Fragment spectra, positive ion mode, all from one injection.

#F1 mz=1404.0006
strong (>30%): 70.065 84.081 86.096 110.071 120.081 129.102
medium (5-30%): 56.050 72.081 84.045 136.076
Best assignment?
By mass alone: 129.102 C6H13N2O+, 120.081 C8H10N+, 110.071 C5H8N3+, 86.096 C5H12N+, 84.081 C5H10N+, 84.045 C4H6NO+, 72.081 C4H10N+, 70.065 C4H8N+, 56.050 C3H6N+. Often a marker: 120.081 (phenylalanine immonium), 110.071 (histidine immonium), 86.096 (leucine or isoleucine immonium); isomers are possible. No formula scored well. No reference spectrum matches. Elutes at 6.8 min.

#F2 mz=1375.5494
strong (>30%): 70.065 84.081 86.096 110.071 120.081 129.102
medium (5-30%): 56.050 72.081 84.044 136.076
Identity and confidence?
By mass alone: 136.076 C8H10NO+, 129.102 C6H13N2O+, 120.081 C8H10N+, 110.071 C5H8N3+, 86.096 C5H12N+, 84.081 C5H10N+, 84.044 C4H6NO+, 72.081 C4H10N+, 70.065 C4H8N+, 56.050 C3H6N+. Often a marker: 136.076 (tyrosine immonium), 120.081 (phenylalanine immonium), 110.071 (histidine immonium); isomers are possible. No formula scored well. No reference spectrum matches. Elutes at 6.8 min.

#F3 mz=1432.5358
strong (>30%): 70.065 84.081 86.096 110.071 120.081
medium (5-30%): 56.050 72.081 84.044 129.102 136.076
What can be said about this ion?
By mass alone: 136.076 C8H10NO+, 129.102 C6H13N2O+, 120.081 C8H10N+, 110.071 C5H8N3+, 86.096 C5H12N+, 84.081 C5H10N+, 84.044 C4H6NO+, 72.081 C4H10N+, 70.065 C4H8N+, 56.050 C3H6N+. Often a marker: 136.076 (tyrosine immonium), 120.081 (phenylalanine immonium), 110.071 (histidine immonium); isomers are possible. No formula scored well. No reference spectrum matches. Elutes at 6.8 min.

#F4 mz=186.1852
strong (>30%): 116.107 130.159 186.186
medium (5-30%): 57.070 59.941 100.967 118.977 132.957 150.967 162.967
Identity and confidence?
Likely formula C11H23NO ([M+H]+, ion C11H24NO+). Elutes at 6.8 min.

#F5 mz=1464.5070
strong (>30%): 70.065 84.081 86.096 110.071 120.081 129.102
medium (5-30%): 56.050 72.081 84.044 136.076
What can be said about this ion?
By mass alone: 136.076 C8H10NO+, 129.102 C6H13N2O+, 120.081 C8H10N+, 110.071 C5H8N3+, 86.096 C5H12N+, 84.081 C5H10N+, 84.044 C4H6NO+, 72.081 C4H10N+, 70.065 C4H8N+, 56.050 C3H6N+. Often a marker: 136.076 (tyrosine immonium), 120.081 (phenylalanine immonium), 110.071 (histidine immonium); isomers are possible. No formula scored well. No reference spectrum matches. Elutes at 6.9 min.

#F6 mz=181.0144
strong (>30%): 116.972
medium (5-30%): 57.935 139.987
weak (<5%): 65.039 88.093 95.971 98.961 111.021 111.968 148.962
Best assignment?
Reads as inorganic or metal-containing ion. (p = 0.80). Elutes at 6.9 min.

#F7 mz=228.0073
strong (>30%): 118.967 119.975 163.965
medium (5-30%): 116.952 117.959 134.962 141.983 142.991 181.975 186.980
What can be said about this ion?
Reads as inorganic or metal-containing ion. (p = 0.80). Elutes at 6.9 min.

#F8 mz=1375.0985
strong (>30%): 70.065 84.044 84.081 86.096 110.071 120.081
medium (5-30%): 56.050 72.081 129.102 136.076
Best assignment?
By mass alone: 136.076 C8H10NO+, 129.102 C6H13N2O+, 120.081 C8H10N+, 110.071 C5H8N3+, 86.096 C5H12N+, 84.081 C5H10N+, 84.044 C4H6NO+, 72.081 C4H10N+, 70.065 C4H8N+, 56.050 C3H6N+. Often a marker: 136.076 (tyrosine immonium), 120.081 (phenylalanine immonium), 110.071 (histidine immonium); isomers are possible. No formula scored well. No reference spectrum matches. Elutes at 6.9 min.

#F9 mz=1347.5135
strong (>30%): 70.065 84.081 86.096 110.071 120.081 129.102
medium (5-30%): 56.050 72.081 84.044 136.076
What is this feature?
By mass alone: 136.076 C8H10NO+, 129.102 C6H13N2O+, 120.081 C8H10N+, 110.071 C5H8N3+, 86.096 C5H12N+, 84.081 C5H10N+, 84.044 C4H6NO+, 72.081 C4H10N+, 70.065 C4H8N+, 56.050 C3H6N+. Often a marker: 136.076 (tyrosine immonium), 120.081 (phenylalanine immonium), 110.071 (histidine immonium); isomers are possible. No formula scored well. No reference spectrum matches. Elutes at 6.9 min.

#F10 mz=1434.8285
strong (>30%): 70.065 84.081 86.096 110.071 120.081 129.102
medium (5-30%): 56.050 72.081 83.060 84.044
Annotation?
By mass alone: 129.102 C6H13N2O+, 120.081 C8H10N+, 110.071 C5H8N3+, 86.096 C5H12N+, 84.081 C5H10N+, 84.044 C4H6NO+, 83.060 C4H7N2+, 72.081 C4H10N+, 70.065 C4H8N+, 56.050 C3H6N+. Often a marker: 120.081 (phenylalanine immonium), 110.071 (histidine immonium), 86.096 (leucine or isoleucine immonium); isomers are possible. No formula scored well. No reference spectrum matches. Elutes at 6.9 min.

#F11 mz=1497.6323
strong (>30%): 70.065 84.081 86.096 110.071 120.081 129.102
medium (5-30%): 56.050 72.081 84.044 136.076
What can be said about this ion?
By mass alone: 136.076 C8H10NO+, 129.102 C6H13N2O+, 120.081 C8H10N+, 110.071 C5H8N3+, 86.096 C5H12N+, 84.081 C5H10N+, 84.044 C4H6NO+, 72.081 C4H10N+, 70.065 C4H8N+, 56.050 C3H6N+. Often a marker: 136.076 (tyrosine immonium), 120.081 (phenylalanine immonium), 110.071 (histidine immonium); isomers are possible. No formula scored well. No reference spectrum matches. Elutes at 6.9 min.

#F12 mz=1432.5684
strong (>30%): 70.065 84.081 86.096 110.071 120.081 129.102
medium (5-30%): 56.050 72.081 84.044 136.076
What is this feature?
By mass alone: 136.076 C8H10NO+, 129.102 C6H13N2O+, 120.081 C8H10N+, 110.071 C5H8N3+, 86.096 C5H12N+, 84.081 C5H10N+, 84.044 C4H6NO+, 72.081 C4H10N+, 70.065 C4H8N+, 56.050 C3H6N+. Often a marker: 136.076 (tyrosine immonium), 120.081 (phenylalanine immonium), 110.071 (histidine immonium); isomers are possible. No formula scored well. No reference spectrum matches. Elutes at 7.0 min.

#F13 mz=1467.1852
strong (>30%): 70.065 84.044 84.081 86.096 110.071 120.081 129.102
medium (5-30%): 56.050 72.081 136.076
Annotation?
By mass alone: 136.076 C8H10NO+, 129.102 C6H13N2O+, 120.081 C8H10N+, 110.071 C5H8N3+, 86.096 C5H12N+, 84.081 C5H10N+, 84.044 C4H6NO+, 72.081 C4H10N+, 70.065 C4H8N+, 56.050 C3H6N+. Often a marker: 136.076 (tyrosine immonium), 120.081 (phenylalanine immonium), 110.071 (histidine immonium); isomers are possible. No formula scored well. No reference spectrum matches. Elutes at 7.0 min.

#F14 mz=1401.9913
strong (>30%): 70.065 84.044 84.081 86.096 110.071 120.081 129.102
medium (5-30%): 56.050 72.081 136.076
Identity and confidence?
By mass alone: 136.076 C8H10NO+, 129.102 C6H13N2O+, 120.081 C8H10N+, 110.071 C5H8N3+, 86.096 C5H12N+, 84.081 C5H10N+, 84.044 C4H6NO+, 72.081 C4H10N+, 70.065 C4H8N+, 56.050 C3H6N+. Often a marker: 136.076 (tyrosine immonium), 120.081 (phenylalanine immonium), 110.071 (histidine immonium); isomers are possible. No formula scored well. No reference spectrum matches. Elutes at 7.0 min.

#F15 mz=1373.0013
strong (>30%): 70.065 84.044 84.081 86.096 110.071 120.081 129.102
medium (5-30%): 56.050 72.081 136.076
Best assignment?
By mass alone: 136.076 C8H10NO+, 129.102 C6H13N2O+, 120.081 C8H10N+, 110.071 C5H8N3+, 86.096 C5H12N+, 84.081 C5H10N+, 84.044 C4H6NO+, 72.081 C4H10N+, 70.065 C4H8N+, 56.050 C3H6N+. Often a marker: 136.076 (tyrosine immonium), 120.081 (phenylalanine immonium), 110.071 (histidine immonium); isomers are possible. No formula scored well. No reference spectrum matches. Elutes at 7.0 min.

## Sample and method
Source: Mus musculus
Mass spectrometer: Q Exactive
Study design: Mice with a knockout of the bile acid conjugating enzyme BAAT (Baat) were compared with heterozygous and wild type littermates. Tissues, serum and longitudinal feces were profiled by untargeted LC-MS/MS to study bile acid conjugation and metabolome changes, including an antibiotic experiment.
Run details: genotype: wild type; material: blood serum; extract: 70% methanol
Data set: BAAT knockout mouse metabolome
